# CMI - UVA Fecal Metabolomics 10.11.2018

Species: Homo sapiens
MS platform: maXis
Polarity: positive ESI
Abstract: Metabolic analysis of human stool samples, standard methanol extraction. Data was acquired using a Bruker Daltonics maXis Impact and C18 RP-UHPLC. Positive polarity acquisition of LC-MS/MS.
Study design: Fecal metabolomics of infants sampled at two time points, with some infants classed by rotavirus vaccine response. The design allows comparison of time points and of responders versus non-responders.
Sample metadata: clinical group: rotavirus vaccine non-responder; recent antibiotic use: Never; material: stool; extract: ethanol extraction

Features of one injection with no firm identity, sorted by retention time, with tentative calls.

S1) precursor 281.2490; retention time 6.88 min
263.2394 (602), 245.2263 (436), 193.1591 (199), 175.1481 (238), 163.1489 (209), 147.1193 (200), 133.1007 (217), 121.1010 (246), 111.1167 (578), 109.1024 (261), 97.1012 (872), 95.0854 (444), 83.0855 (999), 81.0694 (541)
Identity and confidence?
C18H33O2+; most likely C18H32O2 as [M+H]+. No structure assigned. (p = 0.82).
Peaks:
  m/z 263.2394 C18H31O+ (H2O lost)
  m/z 245.2263 C18H29+ (2 H2O lost)
  m/z 193.1591 C13H21O+ (C5H12O lost)
  m/z 163.1489 C12H19+
  m/z 121.1010 C9H13+
  m/z 111.1167 C8H15+
  m/z 109.1024 C8H13+
  m/z 97.1012 C7H13+
  m/z 95.0854 C7H11+
  m/z 83.0855 C6H11+
  m/z 81.0694 C6H9+

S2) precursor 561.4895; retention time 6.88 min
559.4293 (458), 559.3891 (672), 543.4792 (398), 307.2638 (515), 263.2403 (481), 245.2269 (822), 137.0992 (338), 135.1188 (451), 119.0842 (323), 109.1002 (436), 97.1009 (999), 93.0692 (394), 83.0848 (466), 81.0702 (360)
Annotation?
Composition C36H65O4+; not identified further.

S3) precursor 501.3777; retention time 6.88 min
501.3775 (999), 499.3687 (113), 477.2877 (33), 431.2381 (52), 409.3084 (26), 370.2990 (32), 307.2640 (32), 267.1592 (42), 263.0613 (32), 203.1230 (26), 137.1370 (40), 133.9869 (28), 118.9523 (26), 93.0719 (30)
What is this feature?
No formula scored well. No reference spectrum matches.

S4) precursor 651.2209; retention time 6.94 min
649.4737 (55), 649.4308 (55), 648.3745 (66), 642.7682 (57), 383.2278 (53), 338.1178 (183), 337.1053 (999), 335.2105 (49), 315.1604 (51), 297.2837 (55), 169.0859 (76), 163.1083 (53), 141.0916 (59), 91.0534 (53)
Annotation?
Ion formula probably C36H36NaO10+. A better scan would help confirm this. (p = 0.79).
Peaks:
  m/z 338.1178 C20H18O5+•
  m/z 337.1053 C18H18NaO5+
  m/z 315.1604 C19H23O4+
  m/z 169.0859 C9H13O3+
  m/z 141.0916 C8H13O2+

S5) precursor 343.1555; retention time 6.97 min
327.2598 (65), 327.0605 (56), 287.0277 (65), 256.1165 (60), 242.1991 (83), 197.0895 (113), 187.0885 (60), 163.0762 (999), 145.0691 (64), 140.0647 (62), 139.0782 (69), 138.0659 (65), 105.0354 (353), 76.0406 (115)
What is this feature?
[M+H]+ of C20H22O5; best candidate, uncertain: Di(propylene glycol) dibenzoate, CC(COCC(C)OC(=O)c1ccccc1)OC(=O)c1ccccc1. (p = 0.52).
Chance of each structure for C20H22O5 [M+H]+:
  Di(propylene glycol) dibenzoate, CC(COCC(C)OC(=O)c1ccccc1)OC(=O)c1ccccc1, p=0.52
  2-(2-benzoyloxypropoxy)propyl benzoate, CC(COC(=O)c1ccccc1)OCC(C)OC(=O)c1ccccc1, p=0.07
  3-(3-benzoyloxypropoxy)propyl benzoate, O=C(OCCCOCCCOC(=O)c1ccccc1)c1ccccc1, p=0.06
  other, p=0.35
Peaks:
  m/z 163.0762 C10H11O2+

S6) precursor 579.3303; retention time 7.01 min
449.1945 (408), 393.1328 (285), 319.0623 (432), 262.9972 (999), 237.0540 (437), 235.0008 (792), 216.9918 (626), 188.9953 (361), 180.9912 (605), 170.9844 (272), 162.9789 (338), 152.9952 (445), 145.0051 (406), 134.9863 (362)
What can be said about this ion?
Ion formula probably C28H52O10P+. (p = 0.67).
Peaks:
  m/z 449.1945 C20H34O9P+
  m/z 393.1328 C16H26O9P+
  m/z 237.0540 C8H14O6P+
  m/z 235.0008 C7H8O7P+
  m/z 216.9918 C7H6O6P+
  m/z 188.9953 C6H6O5P+
  m/z 180.9912 C4H6O6P+
  m/z 170.9844 C6H4O4P+
  m/z 162.9789 C4H4O5P+
  m/z 152.9952 C3H6O5P+
  m/z 145.0051 C5H6O3P+

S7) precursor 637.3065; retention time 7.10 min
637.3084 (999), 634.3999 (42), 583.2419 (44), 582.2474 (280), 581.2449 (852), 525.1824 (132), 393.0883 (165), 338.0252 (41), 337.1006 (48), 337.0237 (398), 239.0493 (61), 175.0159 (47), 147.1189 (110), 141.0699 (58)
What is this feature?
Ion formula probably C33H51O8P2+. (p = 0.58).
Chance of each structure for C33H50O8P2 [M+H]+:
  CC(C)(C)c1ccc(OP2(=O)OCC3(CO2)COP(=O)(Oc2ccc(C(C)(C)C)cc2C(C)(C)C)OC3)c(C(C)(C)C)c1, p=0.47
  other, p=0.53
Peaks:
  m/z 637.3084 C33H51O8P2+ precursor
  m/z 581.2449 C29H43O8P2+ (C4H8 lost)
  m/z 525.1824 C25H35O8P2+
  m/z 393.0883 C15H23O8P2+
  m/z 337.1006 C20H18O3P+
  m/z 337.0237 C11H15O8P2+
  m/z 175.0159 C6H8O4P+
  m/z 141.0699 C11H9+

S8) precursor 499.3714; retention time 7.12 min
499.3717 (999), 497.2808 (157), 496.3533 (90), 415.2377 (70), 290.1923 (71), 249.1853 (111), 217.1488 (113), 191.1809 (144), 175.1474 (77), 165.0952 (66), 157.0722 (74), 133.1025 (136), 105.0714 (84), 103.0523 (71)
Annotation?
Fragments with one fitting formula: 133.1025 C10H13+. No formula scored well. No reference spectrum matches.

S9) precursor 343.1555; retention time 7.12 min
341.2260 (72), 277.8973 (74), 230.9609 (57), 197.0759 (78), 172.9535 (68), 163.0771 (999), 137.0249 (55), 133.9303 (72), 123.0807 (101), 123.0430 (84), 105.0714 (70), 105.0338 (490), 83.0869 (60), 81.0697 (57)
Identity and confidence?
Composition C20H23O5+; not identified further. Some main peaks are unassigned, so the spectrum may be mixed.

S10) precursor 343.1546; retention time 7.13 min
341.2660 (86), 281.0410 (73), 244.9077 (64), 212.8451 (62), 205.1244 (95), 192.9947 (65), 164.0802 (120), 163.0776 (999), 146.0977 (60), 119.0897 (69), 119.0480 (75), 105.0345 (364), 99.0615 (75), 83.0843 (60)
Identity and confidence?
Composition C20H23O5+; not identified further. A better scan would help confirm this. Some main peaks are unassigned, so the spectrum may be mixed.

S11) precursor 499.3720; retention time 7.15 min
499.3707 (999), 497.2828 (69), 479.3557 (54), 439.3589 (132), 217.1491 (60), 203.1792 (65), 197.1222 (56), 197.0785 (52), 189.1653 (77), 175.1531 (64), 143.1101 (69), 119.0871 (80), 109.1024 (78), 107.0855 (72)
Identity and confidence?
Fragments with one fitting formula: 109.1024 C8H13+, 107.0855 C8H11+. No formula scored well. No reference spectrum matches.

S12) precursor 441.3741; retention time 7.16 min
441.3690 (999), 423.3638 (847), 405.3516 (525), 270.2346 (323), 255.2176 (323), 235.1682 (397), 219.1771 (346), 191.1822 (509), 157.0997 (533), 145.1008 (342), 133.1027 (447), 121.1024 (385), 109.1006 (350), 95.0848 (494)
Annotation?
Neutral losses: H2O to 423.3638, 2 H2O to 405.3516. Fragments with one fitting formula: 121.1024 C9H13+. No formula scored well. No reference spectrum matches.

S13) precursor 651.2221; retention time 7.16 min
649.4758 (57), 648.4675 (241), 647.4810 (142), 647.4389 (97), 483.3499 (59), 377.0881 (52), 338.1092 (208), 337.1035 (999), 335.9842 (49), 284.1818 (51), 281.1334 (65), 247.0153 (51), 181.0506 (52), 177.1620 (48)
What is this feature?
Ion formula probably C36H36NaO10+. (p = 0.57).
Peaks:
  m/z 377.0881 C18H17O9+
  m/z 281.1334 C22H17+
  m/z 181.0506 C9H9O4+

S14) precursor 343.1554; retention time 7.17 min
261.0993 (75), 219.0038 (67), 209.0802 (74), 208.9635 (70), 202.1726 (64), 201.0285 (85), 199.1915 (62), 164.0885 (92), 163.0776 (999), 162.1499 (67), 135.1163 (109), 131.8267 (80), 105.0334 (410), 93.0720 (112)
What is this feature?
Ion formula probably C20H23O5+. Some main peaks are unassigned, so the spectrum may be mixed.

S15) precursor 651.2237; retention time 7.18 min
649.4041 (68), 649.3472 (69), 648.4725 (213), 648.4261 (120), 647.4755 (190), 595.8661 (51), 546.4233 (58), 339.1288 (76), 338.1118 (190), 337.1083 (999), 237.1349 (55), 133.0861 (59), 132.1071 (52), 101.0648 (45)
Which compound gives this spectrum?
Ion formula probably C36H36NaO10+. (p = 0.80).
Peaks:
  m/z 337.1083 C20H17O5+
  m/z 237.1349 C10H21O6+

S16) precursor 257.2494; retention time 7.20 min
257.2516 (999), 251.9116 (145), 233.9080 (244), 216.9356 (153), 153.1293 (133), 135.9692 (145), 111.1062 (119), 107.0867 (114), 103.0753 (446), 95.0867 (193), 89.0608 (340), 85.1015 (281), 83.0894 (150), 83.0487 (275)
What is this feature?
Fragments with one fitting formula: 89.0608 C4H9O2+, 85.1015 C6H13+. Tentative formulas, best first: C16H33O2+ (38% of fragment height). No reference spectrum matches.

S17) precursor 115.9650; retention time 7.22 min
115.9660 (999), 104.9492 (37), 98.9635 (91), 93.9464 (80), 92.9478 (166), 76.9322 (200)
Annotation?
Reads as inorganic or metal-containing ion. (p = 0.65)

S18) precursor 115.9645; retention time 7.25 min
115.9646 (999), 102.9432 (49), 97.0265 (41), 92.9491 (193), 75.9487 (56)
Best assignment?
Reads as inorganic or metal-containing ion. (p = 0.65)

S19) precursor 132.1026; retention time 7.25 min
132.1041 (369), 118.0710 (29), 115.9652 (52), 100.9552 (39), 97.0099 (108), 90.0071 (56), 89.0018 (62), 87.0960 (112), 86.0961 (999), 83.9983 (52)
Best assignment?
[M+H]+ of C6H13NO2; a weak lead is Leucine, CC(C)CC(N)C(=O)O or something close to it. (p = 0.52).
Chance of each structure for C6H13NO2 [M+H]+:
  Leucine, CC(C)CC(N)C(=O)O, p=0.52
  Isoleucine, CCC(C)C(N)C(=O)O, p=0.07
  other, p=0.41
Peaks:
  m/z 86.0961 C5H12N+ (CH2O2 lost)

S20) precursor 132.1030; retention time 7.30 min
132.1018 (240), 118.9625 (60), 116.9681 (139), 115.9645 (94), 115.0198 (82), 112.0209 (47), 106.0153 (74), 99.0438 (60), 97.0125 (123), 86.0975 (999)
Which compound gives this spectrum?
[M+H]+ of C6H13NO2; a weak lead is Leucine, CC(C)CC(N)C(=O)O or something close to it. (p = 0.51).
Chance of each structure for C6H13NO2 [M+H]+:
  Leucine, CC(C)CC(N)C(=O)O, p=0.51
  Isoleucine, CCC(C)C(N)C(=O)O, p=0.07
  other, p=0.42
Peaks:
  m/z 132.1018 C6H14NO2+ precursor
  m/z 86.0975 C5H12N+ (CH2O2 lost)

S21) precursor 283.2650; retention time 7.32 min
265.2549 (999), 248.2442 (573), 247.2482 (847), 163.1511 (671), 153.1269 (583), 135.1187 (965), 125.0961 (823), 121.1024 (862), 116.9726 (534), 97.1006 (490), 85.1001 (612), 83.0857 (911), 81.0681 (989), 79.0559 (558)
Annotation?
Composition C18H35O2+; not identified further. May be an in-source fragment. Some main peaks are unassigned, so the spectrum may be mixed.

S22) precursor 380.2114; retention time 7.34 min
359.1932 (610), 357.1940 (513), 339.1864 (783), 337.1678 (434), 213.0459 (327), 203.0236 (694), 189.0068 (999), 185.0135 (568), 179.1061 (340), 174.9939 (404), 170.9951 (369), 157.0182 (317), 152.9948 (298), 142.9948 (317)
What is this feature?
Reads as metal adduct ion. (p = 0.67)

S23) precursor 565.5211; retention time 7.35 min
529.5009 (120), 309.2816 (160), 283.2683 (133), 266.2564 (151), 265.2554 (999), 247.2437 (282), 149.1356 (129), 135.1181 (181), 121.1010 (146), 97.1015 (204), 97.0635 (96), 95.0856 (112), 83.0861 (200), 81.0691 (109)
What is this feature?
Composition C36H69O4+; not identified further. A better scan would help confirm this.

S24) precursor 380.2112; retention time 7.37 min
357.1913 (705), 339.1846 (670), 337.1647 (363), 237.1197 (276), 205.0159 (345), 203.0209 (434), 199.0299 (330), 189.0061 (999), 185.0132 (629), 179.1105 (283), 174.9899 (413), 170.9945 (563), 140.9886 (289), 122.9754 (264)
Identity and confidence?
Reads as metal adduct ion. (p = 0.67)

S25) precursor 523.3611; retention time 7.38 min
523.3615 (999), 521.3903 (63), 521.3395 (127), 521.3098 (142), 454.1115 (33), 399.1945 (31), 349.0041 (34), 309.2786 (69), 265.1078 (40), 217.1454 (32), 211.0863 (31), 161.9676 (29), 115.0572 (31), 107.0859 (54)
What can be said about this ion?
Ion formula probably C28H52NaO7+. A better scan would help confirm this.

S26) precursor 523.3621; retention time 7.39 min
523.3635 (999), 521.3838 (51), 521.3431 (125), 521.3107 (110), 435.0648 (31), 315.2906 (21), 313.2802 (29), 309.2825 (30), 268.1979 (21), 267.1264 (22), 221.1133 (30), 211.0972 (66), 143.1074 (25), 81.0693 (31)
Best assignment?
Ion formula probably C28H52NaO7+. A better scan would help confirm this.

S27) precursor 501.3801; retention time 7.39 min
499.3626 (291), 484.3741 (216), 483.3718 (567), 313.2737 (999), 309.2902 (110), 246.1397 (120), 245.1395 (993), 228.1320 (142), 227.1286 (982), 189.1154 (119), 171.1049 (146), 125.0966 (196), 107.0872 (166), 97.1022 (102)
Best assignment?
Ion formula probably C28H53O7+.
Peaks:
  m/z 483.3718 C28H51O6+ (H2O lost)
  m/z 313.2737 C19H37O3+
  m/z 245.1395 C12H21O5+
  m/z 227.1286 C12H19O4+
  m/z 125.0966 C8H13O+
  m/z 97.1022 C7H13+

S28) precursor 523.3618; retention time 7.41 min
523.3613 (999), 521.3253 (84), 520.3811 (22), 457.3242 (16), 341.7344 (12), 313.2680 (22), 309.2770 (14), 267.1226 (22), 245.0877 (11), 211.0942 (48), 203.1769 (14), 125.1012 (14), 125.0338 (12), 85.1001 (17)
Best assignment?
Ion formula probably C28H52NaO7+. A better scan would help confirm this.

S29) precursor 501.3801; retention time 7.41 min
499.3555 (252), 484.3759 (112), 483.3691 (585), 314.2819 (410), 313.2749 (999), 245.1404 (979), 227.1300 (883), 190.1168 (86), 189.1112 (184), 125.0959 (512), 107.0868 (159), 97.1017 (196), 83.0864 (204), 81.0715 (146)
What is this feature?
Ion formula probably C28H53O7+.
Peaks:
  m/z 483.3691 C28H51O6+ (H2O lost)
  m/z 313.2749 C19H37O3+
  m/z 245.1404 C12H21O5+
  m/z 227.1300 C12H19O4+
  m/z 125.0959 C8H13O+
  m/z 107.0868 C8H11+
  m/z 97.1017 C7H13+
  m/z 83.0864 C6H11+
